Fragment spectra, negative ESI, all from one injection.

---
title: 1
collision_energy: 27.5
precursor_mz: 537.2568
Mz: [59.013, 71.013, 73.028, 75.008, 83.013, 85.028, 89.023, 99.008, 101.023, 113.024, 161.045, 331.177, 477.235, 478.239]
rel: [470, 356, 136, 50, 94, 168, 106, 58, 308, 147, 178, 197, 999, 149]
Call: Ranked ion formulas (unconfirmed): C25H37N4O9- (score 0.11, explains 92%). Mass differences fit C2H4O2 to 477.235.

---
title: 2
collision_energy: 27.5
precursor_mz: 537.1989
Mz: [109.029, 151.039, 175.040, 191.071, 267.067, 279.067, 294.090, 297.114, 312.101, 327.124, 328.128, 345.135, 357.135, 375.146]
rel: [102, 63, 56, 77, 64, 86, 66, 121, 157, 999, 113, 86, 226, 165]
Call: Assigned ions: 375.146 C20H23O7-, 357.135 C20H21O6-, 327.124 C19H19O5-, 297.114 C18H17O4-. Likely formula C26H34O12 ([M-H]-, ion C26H33O12-). Class: Lignan glycosides.
Ranked candidates for C26H34O12 [M-H]-: 0.08 COc1cc(C(O)C2COC(c3ccc(OC4OC(CO)C(O)C(O)C4O)c(OC)c3)C2CO)ccc1O; 0.03 Olivil 4'-O-glucoside, COc1cc(C2OCC(O)(Cc3ccc(OC4OC(CO)C(O)C(O)C4O)c(OC)c3)C2CO)ccc1O; 0.89 none of these

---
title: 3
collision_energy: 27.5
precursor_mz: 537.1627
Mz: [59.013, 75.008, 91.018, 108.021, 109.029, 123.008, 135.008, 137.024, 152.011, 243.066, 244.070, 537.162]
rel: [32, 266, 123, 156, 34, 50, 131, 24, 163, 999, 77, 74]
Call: Ranked ion formulas (unconfirmed): C26H25N4O9- (score 0.11, explains 93%). Fragments with one fitting formula: 108.021 C4H2N3O-.

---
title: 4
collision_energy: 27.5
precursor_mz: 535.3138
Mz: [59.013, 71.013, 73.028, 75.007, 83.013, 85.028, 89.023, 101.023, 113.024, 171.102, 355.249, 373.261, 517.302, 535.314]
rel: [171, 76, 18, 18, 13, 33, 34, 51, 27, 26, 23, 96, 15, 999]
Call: Ranked ion formulas (unconfirmed): C27H43N4O7- (score 0.36, explains 90%). Mass differences fit C6H10O5 to 373.261.

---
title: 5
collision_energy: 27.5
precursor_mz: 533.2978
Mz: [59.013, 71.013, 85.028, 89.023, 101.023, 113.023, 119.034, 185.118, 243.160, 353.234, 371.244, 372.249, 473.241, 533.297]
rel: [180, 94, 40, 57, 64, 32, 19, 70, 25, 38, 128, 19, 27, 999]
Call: Ranked ion formulas (unconfirmed): C27H41N4O7- (score 0.34, explains 96%). Mass differences fit C6H12O6 to 353.234.

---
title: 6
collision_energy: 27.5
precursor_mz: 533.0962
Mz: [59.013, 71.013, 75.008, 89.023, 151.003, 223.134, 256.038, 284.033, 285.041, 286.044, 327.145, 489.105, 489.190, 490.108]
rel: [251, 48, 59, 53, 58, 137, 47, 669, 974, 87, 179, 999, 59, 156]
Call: Fragment formulas: 489.105 C23H21O12-, 285.041 C15H9O6-. [M-H]- of C24H22O14; a weak lead is UNII-Y21Y84KXUM, O=C(O)CC(=O)OCC1OC(Oc2c(-c3ccc(O)cc3)oc3cc(O)cc(O)c3c2=O)C(O)C(O)C1O or something close to it. Class: Flavonoids.
Ranked candidates for C24H22O14 [M-H]-: 0.35 UNII-Y21Y84KXUM, O=C(O)CC(=O)OCC1OC(Oc2c(-c3ccc(O)cc3)oc3cc(O)cc(O)c3c2=O)C(O)C(O)C1O; 0.08 O=C(O)CC(=O)OC1C(CO)OC(Oc2c(-c3ccc(O)cc3)oc3cc(O)cc(O)c3c2=O)C(O)C1O; 0.07 O=C(O)CC(=O)OC1C(O)C(CO)OC(Oc2c(-c3ccc(O)cc3)oc3cc(O)cc(O)c3c2=O)C1O; 0.50 none of these

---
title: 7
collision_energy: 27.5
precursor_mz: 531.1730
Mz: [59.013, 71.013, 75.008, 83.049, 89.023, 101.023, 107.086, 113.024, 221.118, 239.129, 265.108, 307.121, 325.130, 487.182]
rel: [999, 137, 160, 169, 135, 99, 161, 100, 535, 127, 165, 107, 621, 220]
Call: Ranked ion formulas (unconfirmed): C24H27N4O10- (score 0.12, explains 86%).

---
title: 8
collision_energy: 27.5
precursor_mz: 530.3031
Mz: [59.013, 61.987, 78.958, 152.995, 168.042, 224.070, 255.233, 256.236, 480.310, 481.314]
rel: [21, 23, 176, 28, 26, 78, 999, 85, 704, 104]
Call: Probably LPC 16:0, C24H50NO7P, as [M+Cl]-.

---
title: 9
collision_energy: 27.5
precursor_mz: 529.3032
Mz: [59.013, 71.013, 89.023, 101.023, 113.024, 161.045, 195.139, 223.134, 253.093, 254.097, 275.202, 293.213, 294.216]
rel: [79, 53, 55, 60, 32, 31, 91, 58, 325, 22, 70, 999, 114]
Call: Fragments: 293.213 C18H29O3-, 275.202 C18H27O2-, 253.093 C9H17O8-, 195.139 C12H19O2-. Tentatively the lipid MGMG 18:3;O (C27H46O10, [M-H]-).

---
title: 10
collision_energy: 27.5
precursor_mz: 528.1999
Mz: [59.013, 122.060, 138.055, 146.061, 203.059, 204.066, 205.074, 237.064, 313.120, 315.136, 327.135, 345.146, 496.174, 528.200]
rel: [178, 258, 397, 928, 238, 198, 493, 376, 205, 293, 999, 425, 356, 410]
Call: Mass differences fit CH4O to 496.174.

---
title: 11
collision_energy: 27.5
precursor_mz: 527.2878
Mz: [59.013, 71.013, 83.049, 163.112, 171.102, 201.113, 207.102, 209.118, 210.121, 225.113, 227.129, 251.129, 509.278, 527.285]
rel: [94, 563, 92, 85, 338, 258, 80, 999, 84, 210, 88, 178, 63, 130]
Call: Peaks explained: 209.118 C12H17O3-, 201.113 C10H17O4-, 171.102 C9H15O3-. Likely formula C27H44O10 ([M-H]-, ion C27H43O10-).

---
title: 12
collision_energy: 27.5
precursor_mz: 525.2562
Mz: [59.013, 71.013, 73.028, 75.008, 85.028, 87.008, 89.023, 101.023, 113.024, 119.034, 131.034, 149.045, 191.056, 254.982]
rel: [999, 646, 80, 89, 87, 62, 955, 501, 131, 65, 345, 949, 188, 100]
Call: Ranked ion formulas (unconfirmed): C24H37N4O9- (score 0.09, explains 92%).

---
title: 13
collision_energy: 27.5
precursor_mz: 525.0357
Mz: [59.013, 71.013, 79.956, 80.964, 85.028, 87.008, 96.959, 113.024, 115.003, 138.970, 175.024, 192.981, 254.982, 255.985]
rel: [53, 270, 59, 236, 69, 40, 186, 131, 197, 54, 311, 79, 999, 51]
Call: No confident match or formula.

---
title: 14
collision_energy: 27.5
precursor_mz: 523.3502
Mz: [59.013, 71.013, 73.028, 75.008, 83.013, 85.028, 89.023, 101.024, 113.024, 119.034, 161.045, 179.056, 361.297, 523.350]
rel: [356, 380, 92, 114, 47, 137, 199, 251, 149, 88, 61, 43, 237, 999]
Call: Ranked ion formulas (unconfirmed): C27H47N4O6- (score 0.15, explains 94%). Mass differences fit C6H10O5 to 361.297.

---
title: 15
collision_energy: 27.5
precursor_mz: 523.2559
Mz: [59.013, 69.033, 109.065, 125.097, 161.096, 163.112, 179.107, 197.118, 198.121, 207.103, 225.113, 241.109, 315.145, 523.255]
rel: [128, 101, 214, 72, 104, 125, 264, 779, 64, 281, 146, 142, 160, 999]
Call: Ranked ion formulas (unconfirmed): C28H35N4O6- (score 0.26, explains 93%).

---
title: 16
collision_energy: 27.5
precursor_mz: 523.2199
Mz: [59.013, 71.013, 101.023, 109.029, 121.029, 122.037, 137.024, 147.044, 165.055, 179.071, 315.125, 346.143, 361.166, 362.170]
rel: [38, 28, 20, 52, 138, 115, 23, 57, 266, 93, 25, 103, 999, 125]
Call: Ranked ion formulas (unconfirmed): C27H31N4O7- (score 0.10, explains 93%). Mass differences fit C6H10O5 to 361.166.

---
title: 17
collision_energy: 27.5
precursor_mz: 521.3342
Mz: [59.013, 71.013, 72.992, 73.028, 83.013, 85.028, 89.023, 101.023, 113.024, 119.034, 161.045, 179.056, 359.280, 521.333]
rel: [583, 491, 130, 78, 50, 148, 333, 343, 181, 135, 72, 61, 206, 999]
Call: Ranked ion formulas (unconfirmed): C27H45N4O6- (score 0.12, explains 95%).

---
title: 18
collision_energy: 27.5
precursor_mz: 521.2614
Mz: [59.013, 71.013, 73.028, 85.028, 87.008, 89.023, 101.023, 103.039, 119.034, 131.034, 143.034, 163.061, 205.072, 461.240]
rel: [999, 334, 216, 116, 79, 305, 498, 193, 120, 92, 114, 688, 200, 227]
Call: Ranked ion formulas (unconfirmed): C25H37N4O8- (score 0.10, explains 98%). Mass differences fit C2H4O2 to 461.240.

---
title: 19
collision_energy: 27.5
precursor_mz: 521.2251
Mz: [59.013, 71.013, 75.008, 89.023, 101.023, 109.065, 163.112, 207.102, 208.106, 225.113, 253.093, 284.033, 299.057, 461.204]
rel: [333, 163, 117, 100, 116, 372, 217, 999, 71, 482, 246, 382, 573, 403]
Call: Ranked ion formulas (unconfirmed): C24H33N4O9- (score 0.11, explains 94%). Mass differences fit C2H4O2 to 461.204.

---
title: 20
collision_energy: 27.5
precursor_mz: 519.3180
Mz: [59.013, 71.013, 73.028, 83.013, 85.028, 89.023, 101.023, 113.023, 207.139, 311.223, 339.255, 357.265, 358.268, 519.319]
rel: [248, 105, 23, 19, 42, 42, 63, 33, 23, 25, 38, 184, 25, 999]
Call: Ranked ion formulas (unconfirmed): C27H43N4O6- (score 0.17, explains 93%). Mass differences fit C6H10O5 to 357.265, C6H12O6 to 339.255.

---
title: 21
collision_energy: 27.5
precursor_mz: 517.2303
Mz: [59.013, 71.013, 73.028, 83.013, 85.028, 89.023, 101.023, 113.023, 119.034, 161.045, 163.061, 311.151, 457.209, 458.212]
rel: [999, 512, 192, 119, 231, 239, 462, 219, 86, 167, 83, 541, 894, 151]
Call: Ranked ion formulas (unconfirmed): C25H33N4O8- (score 0.11, explains 96%).

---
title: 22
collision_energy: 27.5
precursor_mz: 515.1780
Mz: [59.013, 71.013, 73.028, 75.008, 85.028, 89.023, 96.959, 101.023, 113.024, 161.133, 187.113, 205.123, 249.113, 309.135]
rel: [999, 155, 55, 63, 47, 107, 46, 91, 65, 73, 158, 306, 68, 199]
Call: Ranked ion formulas (unconfirmed): C24H27N4O9- (score 0.08, explains 86%).

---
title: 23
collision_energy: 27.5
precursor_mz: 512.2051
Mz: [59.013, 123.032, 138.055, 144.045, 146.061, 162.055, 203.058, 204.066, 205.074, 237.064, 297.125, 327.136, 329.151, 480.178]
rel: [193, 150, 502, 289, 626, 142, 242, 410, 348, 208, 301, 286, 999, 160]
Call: Unassigned.

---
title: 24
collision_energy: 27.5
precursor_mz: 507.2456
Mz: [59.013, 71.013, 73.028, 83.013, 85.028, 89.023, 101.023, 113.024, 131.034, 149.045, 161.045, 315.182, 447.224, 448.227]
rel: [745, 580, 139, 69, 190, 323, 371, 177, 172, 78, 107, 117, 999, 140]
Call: Ranked ion formulas (unconfirmed): C24H35N4O8- (score 0.12, explains 95%). Mass differences fit C2H4O2 to 447.224.

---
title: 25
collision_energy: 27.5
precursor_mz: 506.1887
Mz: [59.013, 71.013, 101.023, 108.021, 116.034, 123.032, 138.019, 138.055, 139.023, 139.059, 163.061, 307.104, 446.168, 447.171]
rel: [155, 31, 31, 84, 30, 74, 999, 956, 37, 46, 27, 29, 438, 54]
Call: Mass differences fit C2H4O2 to 446.168. Fragments with one fitting formula: 108.021 C4H2N3O-.

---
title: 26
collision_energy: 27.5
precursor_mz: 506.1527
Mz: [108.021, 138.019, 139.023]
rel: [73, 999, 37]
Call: Ranked ion formulas (unconfirmed): C21H24N5O10- (score 0.19, explains 89%). Fragments with one fitting formula: 108.021 C4H2N3O-.

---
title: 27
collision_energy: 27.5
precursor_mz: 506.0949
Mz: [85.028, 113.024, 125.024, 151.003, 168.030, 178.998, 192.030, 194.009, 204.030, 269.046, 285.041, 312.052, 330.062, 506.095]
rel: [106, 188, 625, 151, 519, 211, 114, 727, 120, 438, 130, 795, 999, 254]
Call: Peaks explained: 330.062 C16H12NO7-, 312.052 C16H10NO6-. Best ion formula, uncertain: C22H20NO13-.

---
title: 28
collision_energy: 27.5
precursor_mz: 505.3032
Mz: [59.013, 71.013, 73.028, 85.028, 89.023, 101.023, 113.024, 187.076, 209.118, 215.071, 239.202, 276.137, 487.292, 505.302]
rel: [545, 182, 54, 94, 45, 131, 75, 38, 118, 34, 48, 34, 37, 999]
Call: Ranked ion formulas (unconfirmed): C26H41N4O6- (score 0.38, explains 96%).

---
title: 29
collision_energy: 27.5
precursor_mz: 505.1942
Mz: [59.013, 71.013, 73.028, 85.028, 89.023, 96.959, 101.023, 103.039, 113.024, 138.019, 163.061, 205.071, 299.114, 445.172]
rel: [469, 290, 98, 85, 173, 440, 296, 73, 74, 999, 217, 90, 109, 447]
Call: Main product ions: 445.172 C20H29O11-, 299.114 C14H19O7-, 163.061 C6H11O5-. Best ion formula, uncertain: C22H33O13-.

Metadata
Study organism: Causonis japonica
Instrument: Q Exactive
Data set: Reference metabolome of Causonis japonica, several tissues, redundant spectra removed
